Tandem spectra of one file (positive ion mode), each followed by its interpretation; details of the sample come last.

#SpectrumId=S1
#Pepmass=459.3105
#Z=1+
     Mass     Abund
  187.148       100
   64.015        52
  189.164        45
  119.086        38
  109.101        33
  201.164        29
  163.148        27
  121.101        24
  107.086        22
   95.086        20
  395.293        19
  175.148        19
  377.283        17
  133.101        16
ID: By mass alone: 119.086 C9H11+, 109.101 C8H13+, 107.086 C8H11+, 95.086 C7H11+. It comes off at 5.1 min.

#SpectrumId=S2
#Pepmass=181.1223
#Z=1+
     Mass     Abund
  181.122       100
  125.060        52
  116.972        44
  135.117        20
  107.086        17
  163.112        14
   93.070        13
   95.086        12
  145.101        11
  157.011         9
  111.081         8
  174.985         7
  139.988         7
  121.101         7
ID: By mass alone: 163.112 C11H15O+, 135.117 C10H15+, 125.060 C7H9O2+, 111.081 C7H11O+, 107.086 C8H11+, 95.086 C7H11+, 93.070 C7H9+. It comes off at 5.1 min.

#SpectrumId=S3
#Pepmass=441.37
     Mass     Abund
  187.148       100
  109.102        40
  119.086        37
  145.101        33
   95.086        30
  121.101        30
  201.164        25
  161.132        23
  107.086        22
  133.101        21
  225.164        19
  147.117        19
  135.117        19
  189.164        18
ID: By mass alone: 161.132 C12H17+, 147.117 C11H15+, 145.101 C11H13+, 135.117 C10H15+, 119.086 C9H11+, 109.102 C8H13+, 107.086 C8H11+, 95.086 C7H11+. It comes off at 5.1 min.

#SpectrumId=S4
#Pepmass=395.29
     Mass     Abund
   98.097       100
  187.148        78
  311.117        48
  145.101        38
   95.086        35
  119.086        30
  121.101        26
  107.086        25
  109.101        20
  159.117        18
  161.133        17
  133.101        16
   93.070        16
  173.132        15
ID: By mass alone: 173.132 C13H17+, 161.133 C12H17+, 159.117 C12H15+, 145.101 C11H13+, 119.086 C9H11+, 109.101 C8H13+, 107.086 C8H11+, 98.097 C6H12N+, 95.086 C7H11+, 93.070 C7H9+. It comes off at 5.1 min.

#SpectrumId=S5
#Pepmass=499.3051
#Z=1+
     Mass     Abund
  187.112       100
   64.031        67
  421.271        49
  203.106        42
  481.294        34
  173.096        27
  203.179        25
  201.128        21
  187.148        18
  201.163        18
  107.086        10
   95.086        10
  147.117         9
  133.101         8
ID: By mass alone: 147.117 C11H15+, 107.086 C8H11+, 95.086 C7H11+. It comes off at 5.1 min.

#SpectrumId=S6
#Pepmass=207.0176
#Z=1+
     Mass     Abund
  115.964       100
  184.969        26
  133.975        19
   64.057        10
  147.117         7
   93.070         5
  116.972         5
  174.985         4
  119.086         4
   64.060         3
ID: No annotation. It comes off at 5.1 min.

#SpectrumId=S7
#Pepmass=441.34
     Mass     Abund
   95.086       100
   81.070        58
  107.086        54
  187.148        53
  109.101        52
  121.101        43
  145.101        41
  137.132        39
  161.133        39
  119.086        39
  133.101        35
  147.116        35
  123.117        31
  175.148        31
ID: By mass alone: 161.133 C12H17+, 145.101 C11H13+, 137.132 C10H17+, 123.117 C9H15+, 119.086 C9H11+, 109.101 C8H13+, 107.086 C8H11+, 95.086 C7H11+, 81.070 C6H9+. It comes off at 5.1 min.

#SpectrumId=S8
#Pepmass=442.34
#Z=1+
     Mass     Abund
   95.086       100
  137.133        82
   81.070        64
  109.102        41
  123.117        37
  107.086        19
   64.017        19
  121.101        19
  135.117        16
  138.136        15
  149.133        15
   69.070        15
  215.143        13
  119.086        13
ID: The ion is C29H45O3+. The selected precursor is its M+1 isotope peak. (p = 0.97). It comes off at 5.2 min.

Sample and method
Species: Euphorbiaceae
MS platform: Q-Exactive Plus
Preparation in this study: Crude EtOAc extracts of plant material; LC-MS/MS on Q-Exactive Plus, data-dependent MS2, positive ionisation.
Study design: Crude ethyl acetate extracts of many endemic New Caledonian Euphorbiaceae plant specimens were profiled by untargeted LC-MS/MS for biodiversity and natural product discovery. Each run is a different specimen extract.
Setting: New Caledonia
Extract: ethyl acetate
Method: Q-Exactive Plus, ddMS2, positive mode
Material: plant crude extract
Study: New Caledonian Euphorbiaceae part2
